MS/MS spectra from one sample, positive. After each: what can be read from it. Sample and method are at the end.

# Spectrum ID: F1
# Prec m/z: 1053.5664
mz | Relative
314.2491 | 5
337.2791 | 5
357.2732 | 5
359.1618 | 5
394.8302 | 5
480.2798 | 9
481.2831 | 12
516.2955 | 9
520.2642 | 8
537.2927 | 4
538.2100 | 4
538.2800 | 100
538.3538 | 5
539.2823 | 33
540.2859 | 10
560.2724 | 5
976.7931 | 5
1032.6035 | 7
Composition C52H90N2NaO14S2+; not identified further. A better scan would help confirm this. Some main peaks are unassigned, so the spectrum may be mixed. Elutes at 4.5 min.

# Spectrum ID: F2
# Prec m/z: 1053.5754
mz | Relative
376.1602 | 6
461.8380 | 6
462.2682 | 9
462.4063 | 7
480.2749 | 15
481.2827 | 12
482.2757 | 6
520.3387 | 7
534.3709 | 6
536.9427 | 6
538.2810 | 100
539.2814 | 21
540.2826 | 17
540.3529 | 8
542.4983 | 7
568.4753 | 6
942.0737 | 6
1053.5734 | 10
Best ion formula, uncertain: C52H90N2NaO14S2+. Some main peaks are unassigned, so the spectrum may be mixed. Elutes at 4.5 min.

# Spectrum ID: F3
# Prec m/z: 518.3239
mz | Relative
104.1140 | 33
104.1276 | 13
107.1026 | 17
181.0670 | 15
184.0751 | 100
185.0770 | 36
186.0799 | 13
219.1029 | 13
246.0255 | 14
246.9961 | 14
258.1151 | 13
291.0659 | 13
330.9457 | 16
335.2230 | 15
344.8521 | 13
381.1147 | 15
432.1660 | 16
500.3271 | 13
Best ion formula, uncertain: C26H49NO7P+. Elutes at 6.3 min.

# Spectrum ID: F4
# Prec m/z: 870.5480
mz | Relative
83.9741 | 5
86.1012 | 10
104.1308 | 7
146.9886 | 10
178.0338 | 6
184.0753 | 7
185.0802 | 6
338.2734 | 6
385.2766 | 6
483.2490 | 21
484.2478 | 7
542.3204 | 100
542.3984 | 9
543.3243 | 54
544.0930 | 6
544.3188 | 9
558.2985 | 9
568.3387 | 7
Best ion formula, uncertain: C46H81NO12P+. Elutes at 6.5 min.

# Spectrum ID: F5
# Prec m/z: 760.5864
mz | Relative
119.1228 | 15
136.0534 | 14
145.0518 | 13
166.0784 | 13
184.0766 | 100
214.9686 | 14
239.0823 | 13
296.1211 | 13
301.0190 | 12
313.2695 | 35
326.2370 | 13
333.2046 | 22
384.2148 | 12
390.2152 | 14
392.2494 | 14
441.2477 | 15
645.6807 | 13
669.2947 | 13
Probably PC 34:1, C42H82NO8P, as [M+H]+. Elutes at 6.8 min.

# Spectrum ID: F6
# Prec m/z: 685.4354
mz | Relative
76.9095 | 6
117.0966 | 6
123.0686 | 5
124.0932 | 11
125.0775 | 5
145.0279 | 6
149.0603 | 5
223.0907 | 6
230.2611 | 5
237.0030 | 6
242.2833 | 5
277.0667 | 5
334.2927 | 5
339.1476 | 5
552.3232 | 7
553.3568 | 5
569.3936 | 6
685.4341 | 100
Composition C42H63NaO4P+; not identified further. This ion alone may not settle the call. Elutes at 9.7 min.

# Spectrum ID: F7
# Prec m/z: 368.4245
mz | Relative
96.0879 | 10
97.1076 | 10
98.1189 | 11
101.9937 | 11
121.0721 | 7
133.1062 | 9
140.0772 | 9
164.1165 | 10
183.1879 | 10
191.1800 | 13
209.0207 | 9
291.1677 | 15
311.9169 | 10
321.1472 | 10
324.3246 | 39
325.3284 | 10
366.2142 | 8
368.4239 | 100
Best ion formula, uncertain: C25H54N+. A better scan would help confirm this. Some main peaks are unassigned, so the spectrum may be mixed. Elutes at 9.8 min.

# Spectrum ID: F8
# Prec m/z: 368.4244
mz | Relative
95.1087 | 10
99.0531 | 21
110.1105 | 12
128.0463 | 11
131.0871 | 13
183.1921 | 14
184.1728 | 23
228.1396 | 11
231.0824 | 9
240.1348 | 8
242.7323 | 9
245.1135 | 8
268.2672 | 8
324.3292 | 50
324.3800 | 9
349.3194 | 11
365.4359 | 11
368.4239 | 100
Best ion formula, uncertain: C25H54N+. A better scan would help confirm this. Some main peaks are unassigned, so the spectrum may be mixed. Elutes at 9.9 min.

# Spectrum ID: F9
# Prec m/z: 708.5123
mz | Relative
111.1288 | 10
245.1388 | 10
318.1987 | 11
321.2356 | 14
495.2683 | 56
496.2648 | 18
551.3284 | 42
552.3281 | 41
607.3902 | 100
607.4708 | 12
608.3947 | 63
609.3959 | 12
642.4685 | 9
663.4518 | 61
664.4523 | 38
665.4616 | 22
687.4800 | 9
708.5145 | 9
Best ion formula, uncertain: C49H67NNaO+. A better scan would help confirm this. Elutes at 10.0 min.

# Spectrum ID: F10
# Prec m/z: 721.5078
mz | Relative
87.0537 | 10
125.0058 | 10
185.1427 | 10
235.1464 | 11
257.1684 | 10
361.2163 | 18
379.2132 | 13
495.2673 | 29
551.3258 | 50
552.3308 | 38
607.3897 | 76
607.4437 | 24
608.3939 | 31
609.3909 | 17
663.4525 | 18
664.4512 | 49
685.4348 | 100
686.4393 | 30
Best ion formula, uncertain: C44H70N2O4P+. This ion alone may not settle the call. Elutes at 10.0 min.

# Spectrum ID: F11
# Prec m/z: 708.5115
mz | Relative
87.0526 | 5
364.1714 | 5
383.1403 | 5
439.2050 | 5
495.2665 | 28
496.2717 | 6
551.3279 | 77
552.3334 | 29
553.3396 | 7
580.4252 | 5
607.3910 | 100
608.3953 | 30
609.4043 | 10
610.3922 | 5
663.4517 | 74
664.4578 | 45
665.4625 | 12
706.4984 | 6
Precursor loses C2H7N to 663.4517. Best ion formula, uncertain: C49H67NNaO+. A better scan would help confirm this. Elutes at 10.0 min.

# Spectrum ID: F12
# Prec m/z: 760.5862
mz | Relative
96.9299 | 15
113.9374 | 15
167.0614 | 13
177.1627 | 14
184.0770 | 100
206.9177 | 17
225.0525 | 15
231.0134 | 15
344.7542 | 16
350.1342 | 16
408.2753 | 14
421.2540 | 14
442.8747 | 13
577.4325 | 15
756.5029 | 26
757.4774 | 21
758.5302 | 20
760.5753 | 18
Best ion formula, uncertain: C42H83NO8P+. Elutes at 10.7 min.

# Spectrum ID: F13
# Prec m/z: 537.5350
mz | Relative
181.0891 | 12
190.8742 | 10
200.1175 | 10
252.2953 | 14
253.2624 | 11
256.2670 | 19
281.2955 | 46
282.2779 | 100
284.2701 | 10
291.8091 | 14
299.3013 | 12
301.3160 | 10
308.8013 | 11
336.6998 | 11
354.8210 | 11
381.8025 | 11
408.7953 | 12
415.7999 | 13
Peaks explained: 282.2779 C18H36NO+, 281.2955 C18H37N2+, 253.2624 C16H33N2+. Best ion formula, uncertain: C34H69N2O2+. Elutes at 10.7 min.

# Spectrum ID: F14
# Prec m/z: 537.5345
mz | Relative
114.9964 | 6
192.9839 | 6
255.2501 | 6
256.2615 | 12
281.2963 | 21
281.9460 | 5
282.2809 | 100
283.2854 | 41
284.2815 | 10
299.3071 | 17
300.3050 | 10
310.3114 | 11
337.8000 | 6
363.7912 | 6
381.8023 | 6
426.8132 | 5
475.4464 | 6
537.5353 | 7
Assigned ions: 282.2809 C18H36NO+, 281.2963 C18H37N2+. Best ion formula, uncertain: C34H69N2O2+. Elutes at 10.8 min.
Candidates for C34H68N2O2 [M+H]+, with the chance of each: N-[2-(hexadecanoylamino)ethyl]hexadecanamide, CCCCCCCCCCCCCCCC(=O)NCCNC(=O)CCCCCCCCCCCCCCC: 0.29; 2-hexyl-N-[2-(2-hexyldecanoylamino)ethyl]decanamide, CCCCCCCCC(CCCCCC)C(=O)NCCNC(=O)C(CCCCCC)CCCCCCCC: 0.03; something else: 0.68

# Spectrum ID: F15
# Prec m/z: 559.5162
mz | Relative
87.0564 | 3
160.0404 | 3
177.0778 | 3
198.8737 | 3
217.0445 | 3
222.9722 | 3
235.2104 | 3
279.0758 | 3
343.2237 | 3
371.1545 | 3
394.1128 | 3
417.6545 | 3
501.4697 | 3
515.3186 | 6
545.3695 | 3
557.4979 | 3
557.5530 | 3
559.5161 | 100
Best ion formula, uncertain: C34H68N2NaO2+. This ion alone may not settle the call. Elutes at 10.8 min.

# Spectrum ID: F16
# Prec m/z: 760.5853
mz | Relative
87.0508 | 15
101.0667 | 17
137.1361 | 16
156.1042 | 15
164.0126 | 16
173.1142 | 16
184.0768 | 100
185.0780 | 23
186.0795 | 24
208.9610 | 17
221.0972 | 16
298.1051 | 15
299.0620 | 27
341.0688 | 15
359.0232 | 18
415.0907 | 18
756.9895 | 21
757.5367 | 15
Probably PC 34:1, C42H82NO8P, as [M+H]+. Some main peaks are unassigned, so the spectrum may be mixed. Elutes at 10.8 min.

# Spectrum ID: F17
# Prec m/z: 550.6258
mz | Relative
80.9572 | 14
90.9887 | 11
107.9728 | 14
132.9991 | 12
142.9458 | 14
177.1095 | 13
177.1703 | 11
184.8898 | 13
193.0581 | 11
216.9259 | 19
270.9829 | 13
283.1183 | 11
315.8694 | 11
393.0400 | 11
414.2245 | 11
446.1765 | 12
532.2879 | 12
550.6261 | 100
Best ion formula, uncertain: C38H80N+. A better scan would help confirm this. Some main peaks are unassigned, so the spectrum may be mixed. Elutes at 11.7 min.

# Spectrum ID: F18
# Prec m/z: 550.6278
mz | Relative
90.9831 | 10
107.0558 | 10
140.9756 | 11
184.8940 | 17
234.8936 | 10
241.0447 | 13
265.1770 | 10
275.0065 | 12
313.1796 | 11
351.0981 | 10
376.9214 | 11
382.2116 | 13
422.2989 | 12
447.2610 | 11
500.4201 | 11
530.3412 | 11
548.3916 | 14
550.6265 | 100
Best ion formula, uncertain: C38H80N+. Some main peaks are unassigned, so the spectrum may be mixed. Elutes at 11.9 min.

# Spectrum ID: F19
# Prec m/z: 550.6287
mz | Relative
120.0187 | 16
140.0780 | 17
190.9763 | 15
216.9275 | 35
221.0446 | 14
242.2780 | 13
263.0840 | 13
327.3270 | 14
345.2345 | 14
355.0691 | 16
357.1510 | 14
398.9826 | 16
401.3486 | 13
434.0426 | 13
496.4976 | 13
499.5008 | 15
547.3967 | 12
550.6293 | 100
Best ion formula, uncertain: C38H80N+. A better scan would help confirm this. Some main peaks are unassigned, so the spectrum may be mixed. Elutes at 12.4 min.

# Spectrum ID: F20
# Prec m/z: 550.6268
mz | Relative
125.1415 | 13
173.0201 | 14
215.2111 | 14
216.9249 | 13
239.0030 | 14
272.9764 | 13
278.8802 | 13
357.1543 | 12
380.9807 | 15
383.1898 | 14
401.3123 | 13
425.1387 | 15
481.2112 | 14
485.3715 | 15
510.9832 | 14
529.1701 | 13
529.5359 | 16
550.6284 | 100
Best ion formula, uncertain: C38H80N+. Some main peaks are unassigned, so the spectrum may be mixed. Elutes at 12.5 min.

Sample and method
Source: Mus musculus
Mass spectrometer: maXis
Method: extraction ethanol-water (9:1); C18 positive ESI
Genotype: germ free
Sex: female
Extract: ethanol-water (9:1)
Health: healthy
Study: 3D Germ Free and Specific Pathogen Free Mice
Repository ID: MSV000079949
